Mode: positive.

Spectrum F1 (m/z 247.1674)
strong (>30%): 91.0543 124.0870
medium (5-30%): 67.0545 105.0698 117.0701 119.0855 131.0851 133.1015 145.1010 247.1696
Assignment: Composition C16H23O2+; not identified further. Retention time: 4.0 min.

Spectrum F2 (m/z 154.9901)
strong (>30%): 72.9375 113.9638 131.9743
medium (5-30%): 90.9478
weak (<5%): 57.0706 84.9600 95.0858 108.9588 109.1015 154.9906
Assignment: Likely inorganic or metal-containing ion. (p = 0.80). Retention time: 3.6 min.

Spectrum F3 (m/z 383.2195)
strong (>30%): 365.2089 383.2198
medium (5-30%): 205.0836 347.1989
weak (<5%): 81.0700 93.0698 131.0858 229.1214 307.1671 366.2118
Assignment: Tentatively Iloprost, CC#CCC(C)C(O)C=CC1C(O)CC2CC(=CCCCC(=O)O)CC21 (C22H32O4, [M+Na]+). (p = 0.63). Retention time: 3.7 min.
Possible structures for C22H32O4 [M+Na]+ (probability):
Iloprost, CC#CCC(C)C(O)C=CC1C(O)CC2CC(=CCCCC(=O)O)CC21: 0.63
O=C(O)CCCC=C1CC2CC(O)C(C#CC(O)C3CCCCC3)C2C1: 0.11
CC#CCC(C)CC=C(O)C1C(O)CC2C=C(CCCCC(=O)O)CC21: 0.04
O=C(O)CCCC=C1CC2C1CCC(O)C2C#CCC1(O)CCCCC1: 0.04
not listed: 0.18
Peaks:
81.0700 C6H9+
93.0698 C7H9+
205.0836 C10H14NaO3+
307.1671 C19H24NaO2+ (C3H8O2 lost)
365.2089 C22H30NaO3+ (H2O lost)
383.2198 C22H32NaO4+ (precursor)

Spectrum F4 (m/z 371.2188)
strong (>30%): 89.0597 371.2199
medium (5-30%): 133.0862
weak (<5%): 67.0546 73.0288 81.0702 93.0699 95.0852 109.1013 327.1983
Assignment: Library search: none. Ranked ion formulas (unconfirmed): C16H36O7P+, score 0.18; C18H31N2O6+, score 0.11. Small ions: 109.1013 C8H13+, 95.0852 C7H11+, 93.0699 C7H9+, 89.0597 C4H9O2+, 81.0702 C6H9+, 73.0288 C3H5O2+, 67.0546 C5H7+. Retention time: 3.9 min.

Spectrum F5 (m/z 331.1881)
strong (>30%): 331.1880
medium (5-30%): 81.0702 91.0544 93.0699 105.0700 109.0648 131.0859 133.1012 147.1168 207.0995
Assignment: Composition C20H27O4+; not identified further. (p = 0.91). Retention time: 3.6 min.
Peaks:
81.0702 C6H9+
91.0544 C7H7+
93.0699 C7H9+
105.0700 C8H9+
109.0648 C7H9O+
131.0859 C10H11+
133.1012 C10H13+
147.1168 C11H15+
331.1880 C20H27O4+ (precursor)

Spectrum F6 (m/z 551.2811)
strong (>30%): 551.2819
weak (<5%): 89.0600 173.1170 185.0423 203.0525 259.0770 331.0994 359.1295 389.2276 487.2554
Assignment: Ion formula probably C27H44NaO10+. (p = 0.61). Retention time: 3.4 min.
Peaks:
89.0600 C4H9O2+
173.1170 C9H17O3+
185.0423 C6H10NaO5+
203.0525 C6H12NaO6+
259.0770 C18H11O2+
331.0994 C12H20NaO9+
359.1295 C14H24NaO9+
389.2276 C21H34NaO5+
551.2819 C27H44NaO10+ (precursor)

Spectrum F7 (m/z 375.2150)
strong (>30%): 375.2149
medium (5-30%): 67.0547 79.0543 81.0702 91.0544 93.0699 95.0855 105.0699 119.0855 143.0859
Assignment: Composition C22H31O5+; not identified further. This scan alone may not settle the call. (p = 0.97). Retention time: 3.6 min.
Peaks:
67.0547 C5H7+
79.0543 C6H7+
81.0702 C6H9+
91.0544 C7H7+
93.0699 C7H9+
95.0855 C7H11+
105.0699 C8H9+
119.0855 C9H11+
143.0859 C11H11+
375.2149 C22H31O5+ (precursor)

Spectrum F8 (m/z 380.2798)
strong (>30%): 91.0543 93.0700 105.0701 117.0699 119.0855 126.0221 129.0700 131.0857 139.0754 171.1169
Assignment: Likely formula C22H34O4 ([M+NH4]+, ion C22H38NO4+). (p = 0.86). Retention time: 3.4 min.
Peaks:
91.0543 C7H7+
93.0700 C7H9+
105.0701 C8H9+
117.0699 C9H9+
119.0855 C9H11+
129.0700 C10H9+
131.0857 C10H11+
139.0754 C8H11O2+
171.1169 C13H15+

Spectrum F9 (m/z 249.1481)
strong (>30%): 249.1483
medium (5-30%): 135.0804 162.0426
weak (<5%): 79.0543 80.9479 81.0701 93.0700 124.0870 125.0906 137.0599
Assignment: Composition C15H21O3+; not identified further. This scan alone may not settle the call. Retention time: 3.5 min.

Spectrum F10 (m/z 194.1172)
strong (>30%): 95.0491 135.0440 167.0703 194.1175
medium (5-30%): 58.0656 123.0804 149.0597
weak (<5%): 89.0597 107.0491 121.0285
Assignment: Likely formula C11H15NO2 ([M+H]+, ion C11H16NO2+). (p = 0.74). Retention time: 3.9 min.
Peaks:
58.0656 C3H8N+
95.0491 C6H7O+ (C5H9NO lost)
107.0491 C7H7O+ (C4H9NO lost)
121.0285 C7H5O2+ (C4H11N lost)
123.0804 C8H11O+ (C3H5NO lost)
135.0440 C8H7O2+ (C3H9N lost)
149.0597 C9H9O2+ (C2H7N lost)
194.1175 C11H16NO2+ (precursor)

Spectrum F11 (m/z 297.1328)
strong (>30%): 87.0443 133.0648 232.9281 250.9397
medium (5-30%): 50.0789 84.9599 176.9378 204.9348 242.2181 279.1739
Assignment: Ion formula probably C15H21O6+. This scan alone may not settle the call. Much of the strong signal is not assigned to this ion. Retention time: 3.7 min.

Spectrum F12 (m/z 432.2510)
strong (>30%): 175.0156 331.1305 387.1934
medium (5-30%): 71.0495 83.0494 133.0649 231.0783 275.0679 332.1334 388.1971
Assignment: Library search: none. Ranked ion formulas (unconfirmed): C21H39NO6P+, score 0.16. Mass differences fit C2H7N to 387.1934. Retention time: 3.8 min.

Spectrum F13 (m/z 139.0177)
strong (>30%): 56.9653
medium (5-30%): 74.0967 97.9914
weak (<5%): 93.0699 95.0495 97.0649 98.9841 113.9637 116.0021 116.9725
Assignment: Likely inorganic or metal-containing ion. (p = 0.80). Retention time: 3.8 min.

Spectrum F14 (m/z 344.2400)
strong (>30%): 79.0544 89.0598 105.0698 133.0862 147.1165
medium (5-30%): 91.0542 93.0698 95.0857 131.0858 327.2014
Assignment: Ion formula probably C18H34NO5+. This scan alone may not settle the call. (p = 0.52). Retention time: 3.6 min.
Peaks:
79.0544 C6H7+
91.0542 C7H7+
93.0698 C7H9+
95.0857 C7H11+
105.0698 C8H9+
131.0858 C10H11+
147.1165 C11H15+

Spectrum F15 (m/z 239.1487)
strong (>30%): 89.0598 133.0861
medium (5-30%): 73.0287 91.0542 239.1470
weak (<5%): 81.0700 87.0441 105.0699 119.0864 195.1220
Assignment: [M+H]+ of C10H22O6, probably pentaethylene glycol, OCCOCCOCCOCCOCCO. Class: Organooxygen compounds. (p = 0.85). Retention time: 3.6 min.
Possible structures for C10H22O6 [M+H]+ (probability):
pentaethylene glycol, OCCOCCOCCOCCOCCO: 0.85
not listed: 0.15
Peaks:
73.0287 C3H5O2+
89.0598 C4H9O2+ (piece *CCOCCO)
91.0542 C7H7+
133.0861 C6H13O3+ (piece *CCOCCOCCO)
195.1220 C8H19O5+ (C2H4O lost)
239.1470 C10H23O6+ (precursor)

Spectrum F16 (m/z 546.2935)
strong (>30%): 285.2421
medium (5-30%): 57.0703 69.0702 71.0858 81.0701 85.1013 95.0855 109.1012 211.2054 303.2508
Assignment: A weak lead: SQMG 14:0, C23H44O11S, [M+NH4]+. (p = 0.65). Retention time: 3.9 min.
Peaks:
57.0703 C4H9+
69.0702 C5H9+
71.0858 C5H11+
81.0701 C6H9+
85.1013 C6H13+
95.0855 C7H11+
109.1012 C8H13+
211.2054 C14H27O+
285.2421 C17H33O3+

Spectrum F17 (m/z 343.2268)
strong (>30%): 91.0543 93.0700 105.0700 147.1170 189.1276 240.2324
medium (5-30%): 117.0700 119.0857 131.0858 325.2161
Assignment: Tentatively Iloprost, CC#CCC(C)C(O)C=CC1C(O)CC2CC(=CCCCC(=O)O)CC21 (C22H32O4, [M+H-H2O]+). (p = 0.51). Retention time: 3.4 min.
Possible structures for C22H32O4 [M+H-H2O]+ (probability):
Iloprost, CC#CCC(C)C(O)C=CC1C(O)CC2CC(=CCCCC(=O)O)CC21: 0.51
not listed: 0.49
Peaks:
91.0543 C7H7+
93.0700 C7H9+
105.0700 C8H9+
117.0700 C9H9+
119.0857 C9H11+
131.0858 C10H11+
147.1170 C11H15+
189.1276 C13H17O+
325.2161 C22H29O2+ (H2O lost)

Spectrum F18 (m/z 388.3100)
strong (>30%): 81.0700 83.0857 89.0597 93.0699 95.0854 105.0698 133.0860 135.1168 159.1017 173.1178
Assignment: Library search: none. Formula: undetermined. Small ions: 135.1168 C10H15+, 105.0698 C8H9+, 95.0854 C7H11+, 93.0699 C7H9+, 89.0597 C4H9O2+, 83.0857 C6H11+, 81.0700 C6H9+. Retention time: 3.9 min.

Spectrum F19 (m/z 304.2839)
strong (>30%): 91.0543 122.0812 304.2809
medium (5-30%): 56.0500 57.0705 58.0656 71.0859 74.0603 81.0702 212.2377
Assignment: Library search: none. Ranked ion formulas (unconfirmed): C17H38NO3+, score 0.62. Assuming C17H38NO3+: main product ions: 212.2377 C14H30N+, 122.0812 C4H12NO3+, 91.0543 C7H7+, 81.0702 C6H9+, 74.0603 C3H8NO+, 71.0859 C5H11+, 58.0656 C3H8N+, 57.0705 C4H9+, 56.0500 C3H6N+. Retention time: 3.7 min.

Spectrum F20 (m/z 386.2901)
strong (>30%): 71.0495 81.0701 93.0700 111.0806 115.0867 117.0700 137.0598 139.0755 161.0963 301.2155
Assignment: Composition C21H40NO5+; not identified further. Class: Fatty Acyls. (p = 1.00). Retention time: 3.7 min.
Peaks:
71.0495 C4H7O+
81.0701 C6H9+
93.0700 C7H9+
111.0806 C7H11O+
117.0700 C9H9+
137.0598 C8H9O2+
139.0755 C8H11O2+
161.0963 C11H13O+
301.2155 C20H29O2+ (CH11NO3 lost)

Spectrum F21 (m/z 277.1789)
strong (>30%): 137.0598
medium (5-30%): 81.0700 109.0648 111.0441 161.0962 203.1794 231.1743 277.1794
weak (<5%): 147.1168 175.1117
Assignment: Composition C17H25O3+; not identified further. This scan alone may not settle the call. (p = 0.91). Retention time: 3.5 min.
Peaks:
81.0700 C6H9+
109.0648 C7H9O+
111.0441 C6H7O2+
137.0598 C8H9O2+
147.1168 C11H15+
161.0962 C11H13O+
175.1117 C12H15O+
203.1794 C15H23+ (C2H2O3 lost)
231.1743 C16H23O+ (CH2O2 lost)
277.1794 C17H25O3+ (precursor)

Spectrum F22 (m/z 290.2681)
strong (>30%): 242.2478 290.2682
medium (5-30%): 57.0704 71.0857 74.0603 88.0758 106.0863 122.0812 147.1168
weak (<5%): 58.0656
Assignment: Ion formula probably C16H36NO3+. (p = 0.70). Retention time: 3.5 min.
Peaks:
57.0704 C4H9+
58.0656 C3H8N+
71.0857 C5H11+
74.0603 C3H8NO+
88.0758 C4H10NO+
106.0863 C4H12NO2+
122.0812 C4H12NO3+
147.1168 C11H15+
242.2478 C15H32NO+ (CH4O2 lost)
290.2682 C16H36NO3+ (precursor)

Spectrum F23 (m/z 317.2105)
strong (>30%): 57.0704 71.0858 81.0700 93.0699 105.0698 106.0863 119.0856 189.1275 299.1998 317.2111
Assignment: Composition C20H29O3+; not identified further. (p = 1.00). Retention time: 3.9 min.
Peaks:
57.0704 C4H9+
71.0858 C5H11+
81.0700 C6H9+
93.0699 C7H9+
105.0698 C8H9+
119.0856 C9H11+
189.1275 C13H17O+
299.1998 C20H27O2+ (H2O lost)
317.2111 C20H29O3+ (precursor)

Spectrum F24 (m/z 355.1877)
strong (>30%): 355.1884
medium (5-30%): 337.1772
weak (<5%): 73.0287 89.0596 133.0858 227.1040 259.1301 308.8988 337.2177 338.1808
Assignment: Likely formula C20H28O4 ([M+Na]+, ion C20H28NaO4+). (p = 0.82). Retention time: 3.5 min.
Possible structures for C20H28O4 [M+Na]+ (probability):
CC(C)(O)c1ccc2c(c1)C(O)CC1C(C)(C(=O)O)CCCC21C: 0.25
not listed: 0.75
Peaks:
73.0287 C3H5O2+
227.1040 C13H16NaO2+
259.1301 C14H20NaO3+ (C6H8O lost)
337.1772 C20H26NaO3+ (H2O lost)
355.1884 C20H28NaO4+ (precursor)

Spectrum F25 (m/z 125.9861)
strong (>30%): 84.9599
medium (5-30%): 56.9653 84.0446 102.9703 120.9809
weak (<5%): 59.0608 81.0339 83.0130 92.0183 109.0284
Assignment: Reads as calcium adduct ion (CaC3H4NO2+). (p = 0.65). Retention time: 3.8 min.

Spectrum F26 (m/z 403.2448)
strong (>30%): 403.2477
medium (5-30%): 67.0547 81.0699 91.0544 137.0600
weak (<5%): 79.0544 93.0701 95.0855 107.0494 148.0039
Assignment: Likely formula C22H36O5 ([M+Na]+, ion C22H36NaO5+). This scan alone may not settle the call. (p = 0.88). Retention time: 3.5 min.
Possible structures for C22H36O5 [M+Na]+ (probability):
Limaprost, CCCCC(C)CC(O)C=CC1C(O)CC(=O)C1CCCCC=CC(=O)O: 0.22
CCCCCC(O)C=CC1C(O)CC(O)C1CC=CCC1CC1(C)C(=O)O: 0.07
not listed: 0.71
Peaks:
67.0547 C5H7+
79.0544 C6H7+
81.0699 C6H9+
91.0544 C7H7+
93.0701 C7H9+
95.0855 C7H11+
107.0494 C7H7O+
137.0600 C8H9O2+
403.2477 C22H36NaO5+ (precursor)

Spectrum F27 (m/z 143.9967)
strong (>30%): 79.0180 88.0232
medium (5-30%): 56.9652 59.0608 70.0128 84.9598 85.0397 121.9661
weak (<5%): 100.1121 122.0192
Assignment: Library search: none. Formula: undetermined. Small ions: 79.0180 C5H3O+. Retention time: 4.0 min.

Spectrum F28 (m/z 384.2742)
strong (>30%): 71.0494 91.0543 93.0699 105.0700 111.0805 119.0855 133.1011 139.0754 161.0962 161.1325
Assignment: A weak lead: FA 20:4;O3 methyl ester, C21H34O5, [M+NH4]+. (p = 0.51). Retention time: 3.5 min.
Peaks:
71.0494 C4H7O+
91.0543 C7H7+
93.0699 C7H9+
105.0700 C8H9+
111.0805 C7H11O+
119.0855 C9H11+
133.1011 C10H13+
139.0754 C8H11O2+
161.0962 C11H13O+
161.1325 C12H17+

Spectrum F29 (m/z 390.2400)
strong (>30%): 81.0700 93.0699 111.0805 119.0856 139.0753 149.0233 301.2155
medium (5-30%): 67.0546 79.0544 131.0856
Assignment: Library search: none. Ranked ion formulas (unconfirmed): C19H37NO5P+, score 0.10. Small ions: 131.0856 C10H11+, 119.0856 C9H11+, 93.0699 C7H9+, 81.0700 C6H9+, 79.0544 C6H7+, 67.0546 C5H7+. Retention time: 4.0 min.

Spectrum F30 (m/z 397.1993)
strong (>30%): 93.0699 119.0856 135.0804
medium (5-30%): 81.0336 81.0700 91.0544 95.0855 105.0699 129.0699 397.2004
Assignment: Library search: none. Ranked ion formulas (unconfirmed): C24H29O5+, score 0.49; C17H34O8P+, score 0.11. Small ions: 129.0699 C10H9+, 119.0856 C9H11+, 105.0699 C8H9+, 95.0855 C7H11+, 93.0699 C7H9+, 91.0544 C7H7+, 81.0700 C6H9+. Retention time: 3.9 min.

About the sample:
Source given for the study: environmental samples
Instrument: Q Exactive
Preparation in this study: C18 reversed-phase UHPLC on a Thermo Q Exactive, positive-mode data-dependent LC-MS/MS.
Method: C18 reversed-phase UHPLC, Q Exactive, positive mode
Dataset: EMP 500 Metabolomics
Keywords: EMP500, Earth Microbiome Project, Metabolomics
